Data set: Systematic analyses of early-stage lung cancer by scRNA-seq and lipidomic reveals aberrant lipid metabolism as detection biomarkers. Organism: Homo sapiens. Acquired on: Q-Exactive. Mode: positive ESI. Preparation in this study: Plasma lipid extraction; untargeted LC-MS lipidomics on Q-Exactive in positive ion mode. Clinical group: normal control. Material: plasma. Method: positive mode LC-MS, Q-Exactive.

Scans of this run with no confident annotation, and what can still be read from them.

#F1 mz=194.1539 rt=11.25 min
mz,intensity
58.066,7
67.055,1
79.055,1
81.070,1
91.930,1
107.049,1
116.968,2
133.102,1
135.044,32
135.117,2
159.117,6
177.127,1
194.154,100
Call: Likely formula C12H19NO ([M+H]+, ion C12H20NO+).

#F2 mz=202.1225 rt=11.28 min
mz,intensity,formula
173.084,2,
174.092,44,C11H12NO+
175.095,4,
202.123,100,C13H16NO+ (precursor)
Call: Tentatively 6-ethoxy-2,4-dimethylquinoline, CCOc1ccc2nc(C)cc(C)c2c1 (C13H15NO, [M+H]+). Estimated probability 0.66.
Candidates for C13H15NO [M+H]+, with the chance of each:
  6-ethoxy-2,4-dimethylquinoline, CCOc1ccc2nc(C)cc(C)c2c1: 0.66
  something else: 0.34

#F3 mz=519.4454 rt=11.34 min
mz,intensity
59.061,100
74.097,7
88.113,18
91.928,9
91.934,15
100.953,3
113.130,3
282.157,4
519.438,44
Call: By mass alone: 88.113 C5H14N+, 74.097 C4H12N+, 59.061 C2H7N2+.

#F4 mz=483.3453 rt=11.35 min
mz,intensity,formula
57.071,38,C4H9+
71.086,41,C5H11+
72.104,3,
85.102,30,C6H13+
91.931,19,
97.101,3,C7H13+
101.060,29,C5H9O2+
111.045,23,C6H7O2+
129.055,18,C6H9O3+
147.066,8,C6H11O4+
180.210,4,
297.243,5,
483.345,100,C29H48NaO4+ (precursor)
Call: Tentatively 2-O-(8-methylnonyl) 1-O-undecyl benzene-1,2-dicarboxylate, CCCCCCCCCCCOC(=O)c1ccccc1C(=O)OCCCCCCCC(C)C or a related isomer (C29H48O4, [M+Na]+). Another ion of the same compound would help confirm this. Estimated probability 0.51.

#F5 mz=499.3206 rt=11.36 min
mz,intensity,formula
57.071,65,C4H9+
59.061,31,
71.087,78,C5H11+
81.071,14,C6H9+
85.102,47,C6H13+
91.931,23,
101.060,30,C5H9O2+
102.092,50,
105.851,6,
109.905,7,
111.045,38,C6H7O2+
123.117,65,C9H15+
125.070,8,
129.055,35,C6H9O3+
133.032,7,
147.066,13,C6H11O4+
283.264,68,C18H35O2+
284.267,53,
297.245,16,C18H33O3+
340.322,100,
341.324,50,
499.322,9,C29H48KO4+ (precursor)
Call: Best ion formula, uncertain: C29H48KO4+. Another ion of the same compound would help confirm this. Estimated probability 0.53.

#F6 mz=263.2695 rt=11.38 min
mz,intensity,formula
86.097,16,C5H12N+
132.139,100,C7H18NO+
133.142,6,
219.174,12,
Call: Best ion formula, uncertain: C14H35N2O2+. Estimated probability 0.78.

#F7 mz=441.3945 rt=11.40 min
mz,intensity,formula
55.055,7,C4H7+
57.071,34,C4H9+
58.894,5,
59.061,100,
71.086,45,C5H11+
76.008,5,
85.102,15,C6H13+
88.113,7,
91.927,16,
91.933,36,
94.928,5,
101.060,29,C5H9O2+
111.045,36,C6H7O2+
129.055,42,C6H9O3+
147.065,15,C6H11O4+
155.851,6,
181.808,7,
Call: Likely formula C27H52O4 ([M+H]+, ion C27H53O4+). Estimated probability 0.88.
Candidates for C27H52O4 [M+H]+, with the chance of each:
  CCCCCCCCCCCCCOC(=O)CCCCC(=O)OCCCCCCCC (in silico): 0.14
  something else: 0.86

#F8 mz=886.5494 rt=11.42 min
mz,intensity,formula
86.097,26,C5H12N+
91.933,10,
104.107,3,
125.000,11,
184.074,100,
198.089,12,
886.551,27,
Call: Best ion formula, uncertain: C48H82NNaO10P+. Another ion of the same compound would help confirm this. Estimated probability 0.53.
